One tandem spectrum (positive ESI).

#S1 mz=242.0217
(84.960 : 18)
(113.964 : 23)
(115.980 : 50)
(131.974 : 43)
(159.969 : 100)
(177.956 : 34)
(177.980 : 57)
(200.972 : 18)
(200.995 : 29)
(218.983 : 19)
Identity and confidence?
Reads as inorganic or metal-containing ion. Retention time: 23.8 min.

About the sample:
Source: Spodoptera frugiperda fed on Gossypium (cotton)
Acquired on: Q Exactive
Preparation in this study: C18 reversed-phase UPLC on a Thermo Q Exactive, positive polarity, data-dependent MS/MS.
Method: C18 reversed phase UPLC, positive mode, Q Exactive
Material: larval midgut content
Dataset: Massive Cotton pos gutcontent faeces
